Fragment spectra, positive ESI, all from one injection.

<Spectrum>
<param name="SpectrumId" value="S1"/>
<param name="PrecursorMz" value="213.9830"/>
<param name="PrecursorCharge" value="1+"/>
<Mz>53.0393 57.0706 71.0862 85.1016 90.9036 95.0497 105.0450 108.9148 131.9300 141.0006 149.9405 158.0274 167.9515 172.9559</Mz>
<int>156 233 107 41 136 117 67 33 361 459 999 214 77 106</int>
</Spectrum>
Likely inorganic or metal-containing ion. This scan alone may not settle the call. Observed at 4.5 min.

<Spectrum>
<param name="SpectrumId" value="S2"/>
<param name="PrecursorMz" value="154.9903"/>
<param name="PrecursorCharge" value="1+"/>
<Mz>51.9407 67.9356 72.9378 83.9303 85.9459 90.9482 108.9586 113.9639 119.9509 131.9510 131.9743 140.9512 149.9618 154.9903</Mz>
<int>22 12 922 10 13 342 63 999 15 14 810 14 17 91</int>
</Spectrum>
Likely inorganic or metal-containing ion. Observed at 4.6 min.

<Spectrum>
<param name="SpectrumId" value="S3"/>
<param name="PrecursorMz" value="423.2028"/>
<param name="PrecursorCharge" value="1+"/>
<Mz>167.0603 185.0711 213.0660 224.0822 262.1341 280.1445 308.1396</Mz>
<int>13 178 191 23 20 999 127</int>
<annotation>"" "C11H9N2O+" "C12H9N2O2+" "" "" "C17H18N3O+ (C6H9NO3 lost)" "C18H18N3O2+ (C5H9NO2 lost)"</annotation>
</Spectrum>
Tentatively CC(C)CC(NC(=O)c1cc2c(cn1)[nH]c1ccccc12)C(=O)N1CCCC1C(=O)O or a related isomer (C23H26N4O4, [M+H]+). Observed at 4.6 min.
Possible structures for C23H26N4O4 [M+H]+ (probability): 65% CC(C)CC(NC(=O)c1cc2c(cn1)[nH]c1ccccc12)C(=O)N1CCCC1C(=O)O; 6% CCC(C)C(NC(=O)c1cc2c(cn1)[nH]c1ccccc12)C(=O)N1CCCC1C(=O)O; 29% none of these

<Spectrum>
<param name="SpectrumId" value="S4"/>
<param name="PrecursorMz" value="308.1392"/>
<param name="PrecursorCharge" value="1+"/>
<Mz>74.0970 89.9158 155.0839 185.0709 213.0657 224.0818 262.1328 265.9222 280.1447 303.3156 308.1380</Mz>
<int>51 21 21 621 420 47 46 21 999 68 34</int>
<annotation>"" "" "" "C11H9N2O+ (C7H9NO lost)" "C12H9N2O2+ (C6H9N lost)" "C13H10N3O+ (C5H8O lost)" "" "" "C17H18N3O+ (CO lost)" "" "C18H18N3O2+ (precursor)"</annotation>
</Spectrum>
Likely CC(C)CC(NC(=O)c1cc2c(cn1)[nH]c1ccccc12)C(=O)O or a close isomer (C18H19N3O3, [M+H-H2O]+). Observed at 4.6 min.
Possible structures for C18H19N3O3 [M+H-H2O]+ (probability): 72% CC(C)CC(NC(=O)c1cc2c(cn1)[nH]c1ccccc12)C(=O)O; 5% CCC(C)C(NC(=O)c1cc2c(cn1)[nH]c1ccccc12)C(=O)O; 23% none of these

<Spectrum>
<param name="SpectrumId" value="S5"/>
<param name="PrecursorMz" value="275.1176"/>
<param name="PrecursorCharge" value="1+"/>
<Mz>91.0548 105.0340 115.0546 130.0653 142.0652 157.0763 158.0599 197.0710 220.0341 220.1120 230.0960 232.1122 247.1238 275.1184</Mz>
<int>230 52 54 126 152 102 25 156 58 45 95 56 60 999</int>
<annotation>"C7H7+ (C11H8N2O lost)" "C7H5O+ (C11H10N2 lost)" "C9H7+ (C9H8N2O lost)" "C9H8N+ (C9H7NO lost)" "C10H8N+ (C8H7NO lost)" "C10H9N2+ (C8H6O lost)" "C10H8NO+ (C8H7N lost)" "C12H9N2O+ (C6H6 lost)" "" "C16H14N+ (C2HNO lost)" "C17H12N+ (CH3NO lost)" "C17H14N+ (HNCO lost)" "C17H15N2+ (CO lost)" "C18H15N2O+ (precursor)"</annotation>
</Spectrum>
Likely formula C18H14N2O ([M+H]+, ion C18H15N2O+). Observed at 4.6 min.

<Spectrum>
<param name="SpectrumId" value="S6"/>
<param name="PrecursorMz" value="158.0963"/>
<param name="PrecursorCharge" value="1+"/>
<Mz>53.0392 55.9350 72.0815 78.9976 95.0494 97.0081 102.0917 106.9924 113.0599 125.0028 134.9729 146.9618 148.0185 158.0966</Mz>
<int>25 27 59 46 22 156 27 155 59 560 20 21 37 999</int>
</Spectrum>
Tentative composition C11H12N+. Possibly formed in the source. Observed at 4.6 min.

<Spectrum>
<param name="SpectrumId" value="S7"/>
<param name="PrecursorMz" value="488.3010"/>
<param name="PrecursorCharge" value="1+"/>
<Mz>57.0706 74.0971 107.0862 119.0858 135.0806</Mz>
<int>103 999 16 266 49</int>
<annotation>"C4H9+" "C4H12N+" "" "C9H11+" "C9H11O+"</annotation>
</Spectrum>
Tentative composition C28H42NO6+. This scan alone may not settle the call. Observed at 4.6 min.

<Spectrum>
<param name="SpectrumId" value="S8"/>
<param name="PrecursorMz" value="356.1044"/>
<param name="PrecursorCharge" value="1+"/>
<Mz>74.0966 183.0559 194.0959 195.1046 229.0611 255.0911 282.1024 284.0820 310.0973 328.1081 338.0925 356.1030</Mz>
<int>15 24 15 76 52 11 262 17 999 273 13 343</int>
<annotation>"" "" "" "" "C12H9N2O3+ (C9H5N lost)" "" "C19H12N3+ (C2H2O3 lost)" "" "C20H12N3O+ (CH2O2 lost)" "C20H14N3O2+ (CO lost)" "" "C21H14N3O3+ (precursor)"</annotation>
</Spectrum>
Tentatively Pityriacitrin B, O=C(O)c1cc2c([nH]c3ccccc32)c(C(=O)c2c[nH]c3ccccc23)n1 (C21H13N3O3, [M+H]+). This scan alone may not settle the call. Observed at 4.7 min.
Possible structures for C21H13N3O3 [M+H]+ (probability): 56% Pityriacitrin B, O=C(O)c1cc2c([nH]c3ccccc32)c(C(=O)c2c[nH]c3ccccc23)n1; 44% none of these

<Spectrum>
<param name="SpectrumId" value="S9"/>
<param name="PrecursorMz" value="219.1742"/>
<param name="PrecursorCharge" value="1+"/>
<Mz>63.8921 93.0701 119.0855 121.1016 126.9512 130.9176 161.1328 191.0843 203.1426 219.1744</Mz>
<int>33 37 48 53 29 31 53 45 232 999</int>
<annotation>"" "C7H9+ (C8H14O lost)" "C9H11+ (C6H12O lost)" "C9H13+ (C6H10O lost)" "" "" "C12H17+ (C3H6O lost)" "" "C14H19O+ (CH4 lost)" "C15H23O+ (precursor)"</annotation>
</Spectrum>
Likely formula C15H22O ([M+H]+, ion C15H23O+). Observed at 4.7 min.
Possible structures for C15H22O [M+H]+ (probability): 18% Turmerone, CC(C)=CC(=O)CC(C)C1=CCC(C)=CC1; 82% none of these

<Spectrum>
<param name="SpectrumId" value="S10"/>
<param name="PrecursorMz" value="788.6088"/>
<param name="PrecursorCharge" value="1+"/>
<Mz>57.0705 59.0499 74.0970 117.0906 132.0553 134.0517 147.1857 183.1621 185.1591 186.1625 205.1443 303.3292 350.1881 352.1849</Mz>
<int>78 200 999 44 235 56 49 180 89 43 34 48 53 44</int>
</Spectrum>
Fragments with one fitting formula: 74.0970 C4H12N+, 57.0705 C4H9+. Observed at 4.7 min.

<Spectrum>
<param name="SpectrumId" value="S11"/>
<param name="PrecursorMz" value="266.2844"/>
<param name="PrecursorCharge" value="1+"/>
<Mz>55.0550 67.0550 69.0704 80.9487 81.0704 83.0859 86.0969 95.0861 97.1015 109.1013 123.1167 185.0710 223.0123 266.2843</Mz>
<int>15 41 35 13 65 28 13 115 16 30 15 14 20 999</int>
<annotation>"C4H7+" "C5H7+ (C13H29N lost)" "C5H9+ (C13H27N lost)" "" "C6H9+ (C12H27N lost)" "C6H11+ (C12H25N lost)" "C5H12N+ (C13H24 lost)" "C7H11+ (C11H25N lost)" "C7H13+ (C11H23N lost)" "C8H13+ (C10H23N lost)" "C9H15+ (C9H21N lost)" "" "" "C18H36N+ (precursor)"</annotation>
</Spectrum>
Likely formula C18H35N ([M+H]+, ion C18H36N+). Observed at 4.7 min.
Possible structures for C18H35N [M+H]+ (probability): 17% octadeca-9,12-dien-1-amine, CCCCCC=CCC=CCCCCCCCCN; 9% C=CCCCCCCCCC1CCC(CCCC)N1 (in silico); 74% none of these

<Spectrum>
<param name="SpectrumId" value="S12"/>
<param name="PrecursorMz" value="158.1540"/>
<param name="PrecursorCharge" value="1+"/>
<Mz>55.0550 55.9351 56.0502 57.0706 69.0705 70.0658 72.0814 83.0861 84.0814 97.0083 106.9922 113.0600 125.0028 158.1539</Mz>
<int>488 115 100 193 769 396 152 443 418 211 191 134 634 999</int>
<annotation>"C4H7+ (C5H13NO lost)" "" "C3H6N+ (C6H14O lost)" "C4H9+ (C5H11NO lost)" "C5H9+ (C4H11NO lost)" "C4H8N+ (C5H12O lost)" "C4H10N+ (C5H10O lost)" "C6H11+ (C3H9NO lost)" "C5H10N+ (C4H10O lost)" "" "" "" "" "C9H20NO+ (precursor)"</annotation>
</Spectrum>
Likely formula C9H19NO ([M+H]+, ion C9H20NO+). Observed at 4.7 min.

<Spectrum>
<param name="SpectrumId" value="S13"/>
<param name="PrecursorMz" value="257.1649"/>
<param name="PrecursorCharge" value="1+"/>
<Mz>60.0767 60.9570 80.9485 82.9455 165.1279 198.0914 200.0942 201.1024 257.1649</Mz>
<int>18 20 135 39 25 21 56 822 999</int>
<annotation>"" "" "" "" "" "" "" "C12H13N2O+ (C4H8 lost)" "C16H21N2O+ (precursor)"</annotation>
</Spectrum>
Likely formula C16H20N2O ([M+H]+, ion C16H21N2O+). Observed at 4.8 min.

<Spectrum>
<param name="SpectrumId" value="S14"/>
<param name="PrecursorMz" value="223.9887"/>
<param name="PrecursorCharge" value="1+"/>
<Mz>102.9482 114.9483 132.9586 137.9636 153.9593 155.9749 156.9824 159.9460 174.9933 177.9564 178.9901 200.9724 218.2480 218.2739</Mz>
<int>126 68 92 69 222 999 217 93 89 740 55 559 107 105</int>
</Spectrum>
Likely inorganic or metal-containing ion. Observed at 4.8 min.

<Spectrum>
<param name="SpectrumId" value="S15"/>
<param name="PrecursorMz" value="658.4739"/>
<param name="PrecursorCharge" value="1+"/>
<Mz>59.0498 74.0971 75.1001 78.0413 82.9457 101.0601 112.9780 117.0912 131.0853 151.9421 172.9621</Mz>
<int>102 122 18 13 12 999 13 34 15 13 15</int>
<annotation>"C3H7O+" "" "" "" "" "C5H9O2+" "" "" "" "" ""</annotation>
</Spectrum>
Likely formula C32H64O12 ([M+NH4]+, ion C32H68NO12+). Observed at 4.9 min.
Possible structures for C32H64O12 [M+NH4]+ (probability): 6% CC(=O)OC(C)COC(C)COC(C)COC(C)COC(C)COC(C)COC(C)COC(C)COC(C)COC(C)CO (in silico); 4% CC(=O)OCC(C)OCC(C)OCC(C)OCC(C)OCC(C)OCC(C)OCC(C)OCC(C)OCC(C)OCC(C)O (in silico); 3% CCC(=O)OCCOCC(C)OCC(C)OCC(C)OCC(C)OCC(C)OCC(C)OCC(C)OCC(C)OCC(C)O (in silico); 87% none of these

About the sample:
Sample origin: Bacillus subtilis
Sample: treatment: sulfamethoxazole
Study: ChemProp2-Xenobiotic Metabolism
